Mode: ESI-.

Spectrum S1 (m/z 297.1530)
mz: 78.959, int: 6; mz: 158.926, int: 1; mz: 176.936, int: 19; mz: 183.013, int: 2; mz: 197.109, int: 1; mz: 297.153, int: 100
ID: Likely inorganic or metal-containing ion. (p = 0.80).

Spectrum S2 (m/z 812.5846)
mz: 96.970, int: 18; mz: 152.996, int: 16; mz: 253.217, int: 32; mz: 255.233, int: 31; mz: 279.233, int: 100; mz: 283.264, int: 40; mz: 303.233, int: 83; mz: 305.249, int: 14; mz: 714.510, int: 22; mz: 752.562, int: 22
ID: C45H83NO9P-; most likely C44H82NO7P as [M+HCOO]-. No structure assigned. Likely class: Glycerophospholipids. (p = 0.73).
Peaks:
- 96.970: H2O4P-
- 152.996: C3H6O5P-
- 253.217: C16H29O2-
- 255.233: C16H31O2-
- 279.233: C18H31O2-
- 283.264: C18H35O2-
- 303.233: C20H31O2-
- 305.249: C20H33O2-
- 714.510: C39H73NO8P-
- 752.562: C43H79NO7P-

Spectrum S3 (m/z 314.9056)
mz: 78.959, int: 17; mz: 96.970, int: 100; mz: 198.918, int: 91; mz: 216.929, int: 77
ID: Likely inorganic or metal-containing ion. (p = 0.80).

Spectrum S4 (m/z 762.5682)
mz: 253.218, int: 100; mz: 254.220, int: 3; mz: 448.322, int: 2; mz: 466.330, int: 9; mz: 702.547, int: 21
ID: Tentatively the lipid PC O-32:1 (C40H80NO7P, [M+HCOO]-). (p = 0.67).
Peaks:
- 253.218: C16H29O2-
- 466.330: C23H49NO6P-
- 702.547: C39H77NO7P-

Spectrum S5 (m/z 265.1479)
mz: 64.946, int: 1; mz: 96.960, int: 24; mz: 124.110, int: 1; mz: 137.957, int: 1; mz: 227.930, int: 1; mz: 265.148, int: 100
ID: Tentative formulas, best first: C12H25O4S- (score 0.18, explains 56%). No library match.

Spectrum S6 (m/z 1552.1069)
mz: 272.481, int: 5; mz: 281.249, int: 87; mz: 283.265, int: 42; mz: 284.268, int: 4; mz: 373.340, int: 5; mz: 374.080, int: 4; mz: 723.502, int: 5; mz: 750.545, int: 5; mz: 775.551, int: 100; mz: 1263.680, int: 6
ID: Ion formula probably C84H161O20P2-. This ion alone may not settle the call. (p = 0.79).
Peaks:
- 281.249: C18H33O2-
- 283.265: C18H35O2-

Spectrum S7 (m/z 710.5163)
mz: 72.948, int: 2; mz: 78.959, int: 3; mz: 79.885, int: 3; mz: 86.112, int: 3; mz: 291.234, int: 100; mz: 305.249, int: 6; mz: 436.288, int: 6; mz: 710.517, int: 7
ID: Ion formula probably C40H73NO7P-.
Peaks:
- 291.234: C19H31O2-
- 305.249: C20H33O2-
- 710.517: C40H73NO7P- precursor

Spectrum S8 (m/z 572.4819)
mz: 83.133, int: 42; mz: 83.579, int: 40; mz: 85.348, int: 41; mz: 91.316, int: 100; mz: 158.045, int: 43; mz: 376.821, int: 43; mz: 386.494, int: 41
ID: Ion formula probably C34H67ClNO3-. This ion alone may not settle the call. Much of the strong signal is not assigned to this ion.

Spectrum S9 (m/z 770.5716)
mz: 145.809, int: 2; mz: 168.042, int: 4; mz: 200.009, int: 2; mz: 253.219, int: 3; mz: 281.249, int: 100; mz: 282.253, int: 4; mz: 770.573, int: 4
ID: C43H81NO8P-; most likely C43H82NO8P as [M-H]-. No structure assigned. Likely class: Glycerophospholipids. (p = 0.76).
Peaks:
- 281.249: C18H33O2-
- 770.573: C43H81NO8P- precursor

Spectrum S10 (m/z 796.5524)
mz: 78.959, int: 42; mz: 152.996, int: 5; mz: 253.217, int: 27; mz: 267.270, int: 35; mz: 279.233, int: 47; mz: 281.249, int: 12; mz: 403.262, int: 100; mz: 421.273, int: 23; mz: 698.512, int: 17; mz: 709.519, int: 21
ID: Tentatively the lipid PS O-38:4 (C44H80NO9P, [M-H]-). (p = 0.57).
Peaks:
- 78.959: O3P-
- 152.996: C3H6O5P-
- 253.217: C16H29O2-
- 267.270: C18H35O-
- 279.233: C18H31O2-
- 281.249: C18H33O2-
- 403.262: C21H40O5P-
- 421.273: C21H42O6P-
- 698.512: C39H73NO7P-
- 709.519: C41H74O7P-

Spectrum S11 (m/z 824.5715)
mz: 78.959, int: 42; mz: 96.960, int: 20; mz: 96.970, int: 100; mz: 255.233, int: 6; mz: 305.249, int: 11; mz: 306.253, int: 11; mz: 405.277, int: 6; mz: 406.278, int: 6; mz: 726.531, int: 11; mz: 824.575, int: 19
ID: C42H83NO12P-; most likely C42H84NO12P as [M-H]-. No structure assigned. (p = 0.85).
Peaks:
- 78.959: O3P-
- 96.970: H2O4P-
- 255.233: C16H31O2-
- 305.249: C20H33O2-
- 405.277: C21H42O5P-
- 726.531: C37H77NO10P-
- 824.575: C42H83NO12P- precursor

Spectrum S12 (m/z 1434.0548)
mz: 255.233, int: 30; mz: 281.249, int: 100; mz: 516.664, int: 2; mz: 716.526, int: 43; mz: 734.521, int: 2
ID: Likely the lipid PE 34:1 (C39H76NO8P, [2M-H]-). This ion alone may not settle the call. (p = 0.83).
Peaks:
- 255.233: C16H31O2-
- 281.249: C18H33O2-

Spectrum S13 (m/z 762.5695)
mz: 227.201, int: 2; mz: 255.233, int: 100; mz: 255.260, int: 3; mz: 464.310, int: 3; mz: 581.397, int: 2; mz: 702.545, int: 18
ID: C41H81NO9P-; most likely C40H80NO7P as [M+HCOO]-. No structure assigned. (p = 0.88).
Peaks:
- 255.233: C16H31O2-
- 702.545: C39H77NO7P-

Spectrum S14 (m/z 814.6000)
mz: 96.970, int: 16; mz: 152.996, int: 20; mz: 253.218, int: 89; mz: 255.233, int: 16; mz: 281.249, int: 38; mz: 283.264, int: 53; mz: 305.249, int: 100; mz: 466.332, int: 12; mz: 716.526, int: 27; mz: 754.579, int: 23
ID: Ion formula probably C45H85NO9P-. (p = 0.76).
Peaks:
- 96.970: H2O4P-
- 152.996: C3H6O5P-
- 253.218: C16H29O2-
- 255.233: C16H31O2-
- 281.249: C18H33O2-
- 283.264: C18H35O2-
- 305.249: C20H33O2-
- 466.332: C23H49NO6P-
- 716.526: C39H75NO8P-
- 754.579: C43H81NO7P-

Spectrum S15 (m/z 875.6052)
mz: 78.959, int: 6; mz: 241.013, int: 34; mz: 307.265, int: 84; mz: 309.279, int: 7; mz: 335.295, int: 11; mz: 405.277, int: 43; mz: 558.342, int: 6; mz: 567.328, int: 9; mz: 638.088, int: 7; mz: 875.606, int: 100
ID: Tentatively the lipid PI O-38:2 (C47H89O12P, [M-H]-). (p = 0.50).
Peaks:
- 78.959: O3P-
- 241.013: C6H10O8P-
- 307.265: C20H35O2-
- 335.295: C22H39O2-
- 405.277: C21H42O5P-
- 875.606: C47H88O12P- precursor

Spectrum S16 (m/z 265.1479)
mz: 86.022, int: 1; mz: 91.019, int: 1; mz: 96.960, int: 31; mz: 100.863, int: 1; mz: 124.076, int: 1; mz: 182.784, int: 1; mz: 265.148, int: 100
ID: Tentative formulas, best first: C12H25O4S- (score 0.23, explains 64%). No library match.

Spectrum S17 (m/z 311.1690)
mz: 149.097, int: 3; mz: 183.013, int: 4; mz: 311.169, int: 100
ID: Ion formula probably C17H27O3S-. Likely class: Benzene and substituted derivatives. (p = 0.64).
Peaks:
- 149.097: C10H13O-
- 183.013: C8H7O3S-
- 311.169: C17H27O3S- precursor

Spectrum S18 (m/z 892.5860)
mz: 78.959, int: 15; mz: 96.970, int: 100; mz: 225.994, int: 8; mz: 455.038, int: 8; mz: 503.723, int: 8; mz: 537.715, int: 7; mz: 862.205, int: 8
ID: Ion formula probably C47H88ClNO10P-. This ion alone may not settle the call. (p = 0.86).

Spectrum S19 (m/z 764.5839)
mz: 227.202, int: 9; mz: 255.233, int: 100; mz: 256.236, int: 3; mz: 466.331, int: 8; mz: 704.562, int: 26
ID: C41H83NO9P-; most likely C40H82NO7P as [M+HCOO]-. No structure assigned. (p = 0.98).
Peaks:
- 227.202: C14H27O2-
- 255.233: C16H31O2-
- 466.331: C23H49NO6P-
- 704.562: C39H79NO7P-

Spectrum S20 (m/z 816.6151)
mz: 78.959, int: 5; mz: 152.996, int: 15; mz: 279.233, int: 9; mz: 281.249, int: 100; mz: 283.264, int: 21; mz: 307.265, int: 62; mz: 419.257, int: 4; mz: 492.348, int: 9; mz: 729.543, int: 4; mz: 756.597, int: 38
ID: Ion formula probably C45H87NO9P-. (p = 0.65).
Peaks:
- 78.959: O3P-
- 152.996: C3H6O5P-
- 279.233: C18H31O2-
- 281.249: C18H33O2-
- 283.264: C18H35O2-
- 307.265: C20H35O2-
- 492.348: C25H51NO6P-
- 729.543: C41H78O8P-

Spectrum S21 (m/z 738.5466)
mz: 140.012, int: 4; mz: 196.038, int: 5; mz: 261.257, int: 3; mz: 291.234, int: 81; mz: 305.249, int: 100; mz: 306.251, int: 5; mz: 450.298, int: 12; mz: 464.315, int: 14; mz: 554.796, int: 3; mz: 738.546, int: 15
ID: C42H77NO7P-; most likely C42H78NO7P as [M-H]-. No structure assigned. (p = 0.96).
Peaks:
- 140.012: C2H7NO4P-
- 196.038: C5H11NO5P-
- 291.234: C19H31O2-
- 305.249: C20H33O2-
- 450.298: C22H45NO6P-
- 464.315: C23H47NO6P-
- 738.546: C42H77NO7P- precursor

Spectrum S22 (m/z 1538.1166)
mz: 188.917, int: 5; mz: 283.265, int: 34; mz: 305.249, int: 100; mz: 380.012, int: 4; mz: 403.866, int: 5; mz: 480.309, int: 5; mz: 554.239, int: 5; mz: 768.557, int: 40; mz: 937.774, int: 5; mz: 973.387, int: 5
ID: The ion is C86H159N2O16P2-. This ion alone may not settle the call. (p = 0.92).
Peaks:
- 283.265: C18H35O2-
- 305.249: C20H33O2-
- 480.309: C23H47NO7P-

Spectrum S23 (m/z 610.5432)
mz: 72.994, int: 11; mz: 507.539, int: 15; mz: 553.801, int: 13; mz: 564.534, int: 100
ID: The ion is C37H72NO5-.

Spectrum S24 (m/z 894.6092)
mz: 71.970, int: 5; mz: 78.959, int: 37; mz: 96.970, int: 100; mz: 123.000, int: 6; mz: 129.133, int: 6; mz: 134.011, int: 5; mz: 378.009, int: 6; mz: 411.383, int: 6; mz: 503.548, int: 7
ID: Tentatively the lipid PI-Cer 38:1;O2 (C44H86NO11P, [M+CH3COO]-). (p = 0.59).
Peaks:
- 78.959: O3P-
- 96.970: H2O4P-
- 411.383: C26H51O3-

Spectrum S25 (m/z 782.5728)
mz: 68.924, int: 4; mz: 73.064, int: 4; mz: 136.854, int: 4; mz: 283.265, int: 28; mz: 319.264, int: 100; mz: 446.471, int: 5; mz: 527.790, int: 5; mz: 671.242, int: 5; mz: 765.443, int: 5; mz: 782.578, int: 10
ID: Likely the lipid PC 36:3 (C44H82NO8P, [M-H]-). (p = 0.72).
Peaks:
- 283.265: C18H35O2-
- 319.264: C21H35O2-
- 782.578: C44H81NO8P- precursor

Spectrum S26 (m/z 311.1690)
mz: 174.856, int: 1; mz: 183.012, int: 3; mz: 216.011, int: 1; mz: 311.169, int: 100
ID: Ion formula probably C17H27O3S-. (p = 0.53).
Peaks:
- 183.012: C8H7O3S-
- 311.169: C17H27O3S- precursor
Ranked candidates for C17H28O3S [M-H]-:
- 0.11 4-undecan-3-ylbenzenesulfonic acid, CCCCCCCCC(CC)c1ccc(S(=O)(=O)O)cc1
- 0.04 C11-LAS, CCCCCCC(CCCC)c1ccc(S(=O)(=O)O)cc1
- 0.85 something else

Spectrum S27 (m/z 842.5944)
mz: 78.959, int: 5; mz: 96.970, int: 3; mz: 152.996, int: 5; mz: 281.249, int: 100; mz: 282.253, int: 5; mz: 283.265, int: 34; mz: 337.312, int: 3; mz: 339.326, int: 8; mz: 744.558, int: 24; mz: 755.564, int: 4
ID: C46H85NO10P-; most likely C46H86NO10P as [M-H]-. No structure assigned. (p = 0.72).
Peaks:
- 78.959: O3P-
- 152.996: C3H6O5P-
- 281.249: C18H33O2-
- 283.265: C18H35O2-
- 339.326: C22H43O2-
- 744.558: C41H79NO8P-

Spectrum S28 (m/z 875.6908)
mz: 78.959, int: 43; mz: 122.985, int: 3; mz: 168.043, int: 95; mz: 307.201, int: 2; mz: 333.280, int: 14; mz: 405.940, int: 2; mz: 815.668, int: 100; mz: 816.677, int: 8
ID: Likely the lipid SM 42:1;O3 (C47H95N2O7P, [M+HCOO]-). (p = 0.84).
Peaks:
- 78.959: O3P-
- 168.043: C4H11NO4P-
- 333.280: C22H37O2-
- 815.668: C46H92N2O7P-

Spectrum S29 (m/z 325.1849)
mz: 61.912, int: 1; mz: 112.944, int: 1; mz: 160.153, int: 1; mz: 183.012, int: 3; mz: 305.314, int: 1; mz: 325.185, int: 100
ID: Ion formula probably C18H29O3S-. (p = 0.54).
Peaks:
- 183.012: C8H7O3S-
- 325.185: C18H29O3S- precursor
Ranked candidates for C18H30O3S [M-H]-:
- 0.30 Dodecylbenzenesulfonic acid, CCCCCCCCCCCCc1ccc(S(=O)(=O)O)cc1
- 0.03 2-dodecylbenzenesulfonic acid, CCCCCCCCCCCCc1ccccc1S(=O)(=O)O
- 0.67 something else

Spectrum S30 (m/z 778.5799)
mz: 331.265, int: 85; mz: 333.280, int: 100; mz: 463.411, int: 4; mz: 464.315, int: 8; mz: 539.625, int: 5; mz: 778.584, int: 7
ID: Ion formula probably C45H81NO7P-. (p = 0.57).
Peaks:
- 331.265: C22H35O2-
- 333.280: C22H37O2-
- 464.315: C23H47NO6P-
- 778.584: C45H81NO7P- precursor

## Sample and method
Species: Homo sapiens
Instrument: Thermo Q Exactive Orbitrap
Extract: butanol-methanol (1:1)
Material: LNCaP AI cells
Strain: LNCaP AI
Method: negative polarity, reversed-phase C18
Sample: chromatography: Reversed phase; Acquity CSH C18 (100 x 2.1mm, 1.7um)
Data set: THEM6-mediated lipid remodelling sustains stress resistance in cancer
